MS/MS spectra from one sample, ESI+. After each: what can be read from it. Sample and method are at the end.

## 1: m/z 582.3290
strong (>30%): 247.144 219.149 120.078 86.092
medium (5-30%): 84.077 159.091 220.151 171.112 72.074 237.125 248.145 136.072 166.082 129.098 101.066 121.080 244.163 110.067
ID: Best ion formula, uncertain: C31H44N5O6+. Estimated probability 0.53. Observed at 276 s.
Peak assignments: 159.091 C10H11N2+; 166.082 C4H12N3O4+; 171.112 C8H15N2O2+; 219.149 C13H19N2O+; 237.125 C15H15N3+•; 247.144 C14H19N2O2+
Candidates for C31H43N5O6 [M+H]+, with the chance of each: CC(C)CC(NC(=O)CO)C(=O)NC(C(=O)NC(Cc1ccccc1)C(=O)NC(Cc1ccccc1)C(N)=O)C(C)C 7%; CCC(C)C(NC(=O)C(NC(=O)C(N)Cc1ccccc1)C(C)C)C(=O)NC(Cc1ccccc1)C(=O)NCC(=O)O (in silico) 5%; other 88%

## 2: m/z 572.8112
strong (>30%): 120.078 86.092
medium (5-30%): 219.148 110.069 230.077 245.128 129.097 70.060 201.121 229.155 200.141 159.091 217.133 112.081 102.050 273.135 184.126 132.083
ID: Low-mass fragments fit 159.091 C10H11N2+. No confident formula. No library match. Observed at 278 s.

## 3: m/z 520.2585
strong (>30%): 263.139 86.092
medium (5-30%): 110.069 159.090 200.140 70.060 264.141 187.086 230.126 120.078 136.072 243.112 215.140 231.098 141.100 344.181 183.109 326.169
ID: No confident formula. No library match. Observed at 279 s.

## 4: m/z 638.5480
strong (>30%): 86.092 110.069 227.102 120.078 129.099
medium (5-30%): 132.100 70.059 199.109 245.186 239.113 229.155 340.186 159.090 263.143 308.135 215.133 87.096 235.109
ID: Low-mass fragments fit 159.090 C10H11N2+. No confident formula. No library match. Observed at 283 s.

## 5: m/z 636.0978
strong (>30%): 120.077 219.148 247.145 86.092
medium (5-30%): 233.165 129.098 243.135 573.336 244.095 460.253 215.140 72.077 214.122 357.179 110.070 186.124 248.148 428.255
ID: Low-mass fragments fit 110.070 C5H8N3+. Candidate ion formulas, none certain: C17H28N5O17P2+ 0.10. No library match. Observed at 286 s.

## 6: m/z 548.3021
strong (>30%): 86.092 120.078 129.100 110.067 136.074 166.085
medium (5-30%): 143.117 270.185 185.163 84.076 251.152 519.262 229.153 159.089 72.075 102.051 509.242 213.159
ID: No confident formula. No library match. Observed at 287 s.

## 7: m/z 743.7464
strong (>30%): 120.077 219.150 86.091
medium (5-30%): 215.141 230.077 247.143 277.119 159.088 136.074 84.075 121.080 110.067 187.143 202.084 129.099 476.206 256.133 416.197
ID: No confident formula. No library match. Observed at 288 s.

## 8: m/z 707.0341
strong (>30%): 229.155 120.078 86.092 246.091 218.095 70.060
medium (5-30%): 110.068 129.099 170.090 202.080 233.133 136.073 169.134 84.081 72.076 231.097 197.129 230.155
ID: Low-mass fragments fit 169.134 C9H17N2O+, 84.081 C5H10N+. No confident formula. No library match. Observed at 337 s.

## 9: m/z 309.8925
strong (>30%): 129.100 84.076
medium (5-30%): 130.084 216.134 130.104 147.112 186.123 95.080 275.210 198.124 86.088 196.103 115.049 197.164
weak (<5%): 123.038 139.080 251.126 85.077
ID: No confident formula. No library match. Observed at 350 s.

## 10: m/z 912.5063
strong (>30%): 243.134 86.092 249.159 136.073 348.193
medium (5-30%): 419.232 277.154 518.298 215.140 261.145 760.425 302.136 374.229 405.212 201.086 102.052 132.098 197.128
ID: No confident formula. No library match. Observed at 420 s.

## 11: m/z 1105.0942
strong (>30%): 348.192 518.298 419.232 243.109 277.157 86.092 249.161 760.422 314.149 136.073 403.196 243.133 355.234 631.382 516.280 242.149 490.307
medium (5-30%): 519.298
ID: No confident formula. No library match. Observed at 430 s.

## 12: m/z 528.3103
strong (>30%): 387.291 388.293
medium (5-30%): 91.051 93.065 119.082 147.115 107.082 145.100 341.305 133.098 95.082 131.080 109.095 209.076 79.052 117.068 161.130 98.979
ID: Ion formula C27H47NO7P+; adduct and structure open. A better scan would help confirm this. Observed at 455 s.

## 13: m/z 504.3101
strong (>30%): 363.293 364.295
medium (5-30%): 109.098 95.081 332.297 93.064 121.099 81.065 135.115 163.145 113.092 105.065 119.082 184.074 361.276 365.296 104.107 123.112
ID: Best ion formula, uncertain: C23H48NNaO7P+. A better scan would help confirm this. Observed at 459 s.

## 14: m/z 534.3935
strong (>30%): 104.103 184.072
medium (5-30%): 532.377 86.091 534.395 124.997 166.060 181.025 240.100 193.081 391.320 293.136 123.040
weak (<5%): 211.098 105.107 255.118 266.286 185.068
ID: Best ion formula, uncertain: C28H57NO6P+. Another ion of the same compound would help confirm this. Observed at 503 s.

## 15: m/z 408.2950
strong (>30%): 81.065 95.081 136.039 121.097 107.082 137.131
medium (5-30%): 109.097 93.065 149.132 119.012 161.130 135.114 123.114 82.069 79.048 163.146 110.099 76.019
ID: Low-mass fragments fit 149.132 C11H17+, 121.097 C4H13N2O2+. No confident formula. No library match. Observed at 517 s.

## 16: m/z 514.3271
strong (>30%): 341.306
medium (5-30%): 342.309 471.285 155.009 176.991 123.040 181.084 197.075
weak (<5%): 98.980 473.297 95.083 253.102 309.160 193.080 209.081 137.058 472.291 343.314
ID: Likely the lipid LPE O-20:2 (C25H50NO6P, [M+Na]+). Another ion of the same compound would help confirm this. Estimated probability 0.78. Observed at 531 s.
Peak assignments: 176.991 C3H7NaO5P+; 181.084 C10H13O3+; 309.160 C15H27NaO3P+; 341.306 C24H39N+•; 471.285 C23H45NaO6P+; 473.297 C23H47NaO6P+

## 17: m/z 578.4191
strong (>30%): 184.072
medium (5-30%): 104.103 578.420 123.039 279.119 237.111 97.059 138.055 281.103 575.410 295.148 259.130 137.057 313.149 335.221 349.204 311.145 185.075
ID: Likely the lipid LPC 22:1 (C30H60NO7P, [M+H]+). Estimated probability 0.74. Observed at 565 s.
Peak assignments: 138.055 C7H8NO2+; 184.072 C5H15NO4P+; 237.111 C13H17O4+; 259.130 C9H24O6P+; 578.420 C30H61NO7P+ precursor

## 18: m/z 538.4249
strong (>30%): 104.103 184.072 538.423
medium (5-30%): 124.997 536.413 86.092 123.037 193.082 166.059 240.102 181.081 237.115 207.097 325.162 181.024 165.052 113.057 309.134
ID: Ion formula C28H61NO6P+; adduct and structure open. Observed at 572 s.

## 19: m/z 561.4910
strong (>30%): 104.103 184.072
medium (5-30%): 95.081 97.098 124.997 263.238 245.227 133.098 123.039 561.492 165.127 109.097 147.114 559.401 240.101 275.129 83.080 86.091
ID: Low-mass fragments fit 165.127 C11H17O+. No confident formula. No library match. Observed at 578 s.

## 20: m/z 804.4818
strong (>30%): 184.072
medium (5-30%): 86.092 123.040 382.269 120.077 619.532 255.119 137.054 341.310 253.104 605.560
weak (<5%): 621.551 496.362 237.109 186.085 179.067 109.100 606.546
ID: A weak lead: PS 38:8, C44H70NO10P, [M+H]+. Estimated probability 0.58. Observed at 584 s.
Peak assignments: 184.072 C5H15NO4P+; 382.269 C18H41NO5P+; 496.362 C28H50NO6+

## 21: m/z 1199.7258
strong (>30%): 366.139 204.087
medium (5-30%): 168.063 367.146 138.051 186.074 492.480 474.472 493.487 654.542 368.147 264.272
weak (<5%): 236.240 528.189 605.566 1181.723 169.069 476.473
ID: [M+H]+ of C58H106N2O23; a weak lead is Gb4Cer d18:1/14:0, CCCCCCCCCCCCCC=CC(O)C(COC1OC(CO)C(OC2OC(CO)C(OC3OC(CO)C(O)C(OC4OC(CO)C(O)C(O)C4NC(C)=O)C3O)C(O)C2O)C(O)C1O)NC(=O)CCCCCCCCCCCCC or something close to it. Class: Sphingolipids. Estimated probability 0.52. Observed at 613 s.
Peak assignments: 204.087 C8H14NO5+; 366.139 C14H24NO10+
Candidates for C58H106N2O23 [M+H]+, with the chance of each: GA1 d18:1/14:0, CCCCCCCCCCCCCC=CC(O)C(COC1OC(CO)C(OC2OC(CO)C(OC3OC(CO)C(O)C(OC4OC(CO)C(O)C(O)C4O)C3NC(C)=O)C(O)C2O)C(O)C1O)NC(=O)CCCCCCCCCCCCC 20%; Gb4Cer d18:1/14:0, CCCCCCCCCCCCCC=CC(O)C(COC1OC(CO)C(OC2OC(CO)C(OC3OC(CO)C(O)C(OC4OC(CO)C(O)C(O)C4NC(C)=O)C3O)C(O)C2O)C(O)C1O)NC(=O)CCCCCCCCCCCCC 7%; GA1 d20:1/12:0, CCCCCCCCCCCCCCCC=CC(O)C(COC1OC(CO)C(OC2OC(CO)C(OC3OC(CO)C(O)C(OC4OC(CO)C(O)C(O)C4O)C3NC(C)=O)C(O)C2O)C(O)C1O)NC(=O)CCCCCCCCCCC 5%; iGb4Cer d18:1/14:0, CCCCCCCCCCCCCC=CC(O)C(COC1OC(CO)C(OC2OC(CO)C(O)C(OC3OC(CO)C(O)C(OC4OC(CO)C(O)C(O)C4NC(C)=O)C3O)C2O)C(O)C1O)NC(=O)CCCCCCCCCCCCC 5%; other 63%

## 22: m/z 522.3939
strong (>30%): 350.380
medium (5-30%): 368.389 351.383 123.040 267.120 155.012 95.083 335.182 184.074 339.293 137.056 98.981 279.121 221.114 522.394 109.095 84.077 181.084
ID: Best ion formula, uncertain: C27H57NO6P+. Observed at 619 s.

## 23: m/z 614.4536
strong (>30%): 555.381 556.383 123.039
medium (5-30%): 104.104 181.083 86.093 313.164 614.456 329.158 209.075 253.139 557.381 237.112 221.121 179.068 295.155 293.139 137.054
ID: Best ion formula, uncertain: C32H66NNaO6P+. Observed at 635 s.

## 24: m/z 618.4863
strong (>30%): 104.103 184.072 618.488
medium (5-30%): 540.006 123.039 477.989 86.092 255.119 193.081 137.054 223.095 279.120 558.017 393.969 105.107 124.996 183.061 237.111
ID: Best ion formula, uncertain: C34H69NO6P+. Much of the strong signal is not assigned to this ion. Observed at 650 s.

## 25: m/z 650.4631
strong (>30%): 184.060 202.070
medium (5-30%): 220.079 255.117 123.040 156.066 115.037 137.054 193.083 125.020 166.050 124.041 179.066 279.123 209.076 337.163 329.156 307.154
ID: Low-mass fragments fit 156.066 C7H10NO3+. No confident formula. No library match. Observed at 651 s.

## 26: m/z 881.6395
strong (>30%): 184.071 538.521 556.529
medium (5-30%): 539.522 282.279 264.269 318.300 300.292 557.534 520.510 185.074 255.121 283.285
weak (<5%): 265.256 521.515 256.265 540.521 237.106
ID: Best ion formula, uncertain: C49H90N2O9P+. Estimated probability 0.74. Observed at 664 s.
Peak assignments: 237.106 C8H17N2O6+; 255.121 C13H19O5+; 264.269 C18H34N+; 282.279 C18H36NO+; 318.300 C18H40NO3+; 520.510 C34H66NO2+; 556.529 C34H70NO4+

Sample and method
Species: Homo sapiens
Mass spectrometer: maXis
Study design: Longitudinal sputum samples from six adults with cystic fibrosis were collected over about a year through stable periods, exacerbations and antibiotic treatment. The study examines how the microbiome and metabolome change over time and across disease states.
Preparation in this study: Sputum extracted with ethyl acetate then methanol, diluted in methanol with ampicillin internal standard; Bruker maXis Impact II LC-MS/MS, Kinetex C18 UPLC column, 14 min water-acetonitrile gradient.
Run details: extract: ethyl acetate and methanol; material: sputum; clinical group: cystic fibrosis; method: Bruker maXis Impact II, C18 reversed-phase LC-MS/MS
Project: Longitudinal CF Sputum Samples
Accession: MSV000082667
